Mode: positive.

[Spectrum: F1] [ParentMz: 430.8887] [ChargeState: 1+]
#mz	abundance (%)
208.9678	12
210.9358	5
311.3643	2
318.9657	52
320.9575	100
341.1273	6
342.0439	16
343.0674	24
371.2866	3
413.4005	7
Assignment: Reads as inorganic or metal-containing ion. A better scan would help confirm this. (p = 0.76). Retention 4923 s.

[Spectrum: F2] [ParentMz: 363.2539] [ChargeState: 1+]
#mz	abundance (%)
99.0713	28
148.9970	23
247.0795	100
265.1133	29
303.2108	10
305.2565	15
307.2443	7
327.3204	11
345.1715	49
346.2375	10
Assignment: Ion formula C22H35O4+; adduct and structure open. A better scan would help confirm this. Some main peaks are unassigned, so the spectrum may be mixed. Retention 4940 s.

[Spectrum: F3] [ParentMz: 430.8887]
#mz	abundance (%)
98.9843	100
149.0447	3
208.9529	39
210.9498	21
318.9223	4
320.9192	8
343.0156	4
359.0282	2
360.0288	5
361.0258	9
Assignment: Reads as inorganic or metal-containing ion. (p = 0.80). Retention 4991 s.

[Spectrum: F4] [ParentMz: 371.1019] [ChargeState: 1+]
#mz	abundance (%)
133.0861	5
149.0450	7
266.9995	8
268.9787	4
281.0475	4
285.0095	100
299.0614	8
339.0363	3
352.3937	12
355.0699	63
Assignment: Reads as siloxane background ion. A better scan would help confirm this. (p = 0.93). Retention 5013 s.

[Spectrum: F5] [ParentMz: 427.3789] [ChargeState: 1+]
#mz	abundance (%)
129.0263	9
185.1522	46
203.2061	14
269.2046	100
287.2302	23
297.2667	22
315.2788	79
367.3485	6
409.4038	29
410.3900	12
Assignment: Tentative composition C26H51O4+. Some main peaks are unassigned, so the spectrum may be mixed. Retention 5034 s.

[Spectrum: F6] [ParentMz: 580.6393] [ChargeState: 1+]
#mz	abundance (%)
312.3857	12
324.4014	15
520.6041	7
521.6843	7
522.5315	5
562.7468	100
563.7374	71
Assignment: Tentative composition C39H82NO+. A better scan would help confirm this. Retention 5039 s.

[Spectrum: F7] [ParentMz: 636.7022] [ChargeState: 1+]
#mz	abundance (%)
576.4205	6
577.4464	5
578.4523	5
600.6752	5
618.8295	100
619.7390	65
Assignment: Tentative composition C43H90NO+. Retention 5050 s.

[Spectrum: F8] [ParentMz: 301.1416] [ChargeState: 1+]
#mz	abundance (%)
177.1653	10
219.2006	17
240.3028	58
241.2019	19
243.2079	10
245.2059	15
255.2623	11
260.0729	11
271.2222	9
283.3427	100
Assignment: Tentative composition C16H22NaO4+. Retention 5098 s.

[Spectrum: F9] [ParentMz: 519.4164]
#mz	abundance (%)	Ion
281.1431	13
431.1978	9
457.5591	9
459.2625	25
460.3288	9
461.4213	17	C30H55NO2+•
475.2766	10
501.4024	100	C31H53N2O3+ loss of H2O
502.5188	14
503.2831	21
Assignment: Tentative composition C31H55N2O4+. (p = 0.65). Retention 5102 s.

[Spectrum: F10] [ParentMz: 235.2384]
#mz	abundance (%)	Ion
118.1228	100	C6H16NO+ loss of C6H15NO
179.1068	7
217.1947	4
Assignment: Tentative composition C12H31N2O2+. This spectrum alone may not be enough to confirm it. (p = 0.75). Retention 5118 s.

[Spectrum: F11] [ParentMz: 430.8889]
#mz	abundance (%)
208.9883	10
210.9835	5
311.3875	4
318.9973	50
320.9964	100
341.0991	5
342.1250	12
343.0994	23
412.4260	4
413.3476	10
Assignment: Reads as inorganic or metal-containing ion. A better scan would help confirm this. (p = 0.68). Retention 5126 s.

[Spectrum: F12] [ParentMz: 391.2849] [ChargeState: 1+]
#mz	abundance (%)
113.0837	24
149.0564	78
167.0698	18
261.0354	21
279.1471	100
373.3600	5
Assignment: Tentative composition C24H39O4+. Some main peaks are unassigned, so the spectrum may be mixed. Retention 5130 s.

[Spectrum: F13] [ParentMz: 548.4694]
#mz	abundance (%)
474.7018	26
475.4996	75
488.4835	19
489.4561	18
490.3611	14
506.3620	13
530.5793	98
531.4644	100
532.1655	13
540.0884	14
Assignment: Tentative composition C34H62NO4+. Retention 5140 s.

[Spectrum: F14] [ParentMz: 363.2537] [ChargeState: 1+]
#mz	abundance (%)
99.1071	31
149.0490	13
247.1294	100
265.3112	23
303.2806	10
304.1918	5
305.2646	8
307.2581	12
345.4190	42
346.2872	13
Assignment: Ion formula C22H35O4+; adduct and structure open. A better scan would help confirm this. Some main peaks are unassigned, so the spectrum may be mixed. Retention 5143 s.

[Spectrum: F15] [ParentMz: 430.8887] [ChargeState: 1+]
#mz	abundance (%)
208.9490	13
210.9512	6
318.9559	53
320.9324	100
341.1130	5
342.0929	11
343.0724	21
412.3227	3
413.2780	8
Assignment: Reads as inorganic or metal-containing ion. A better scan would help confirm this. (p = 0.78). Retention 5262 s.

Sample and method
Species: Homo sapiens
Mass spectrometer: LTQ Orbitrap Velos
Preparation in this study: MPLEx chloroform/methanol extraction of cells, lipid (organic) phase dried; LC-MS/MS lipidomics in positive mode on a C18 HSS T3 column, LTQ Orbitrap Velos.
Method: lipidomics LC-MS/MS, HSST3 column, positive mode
Material: primary lung fibroblasts
Treatment: mock infection (control)
Time: 12 h
Study: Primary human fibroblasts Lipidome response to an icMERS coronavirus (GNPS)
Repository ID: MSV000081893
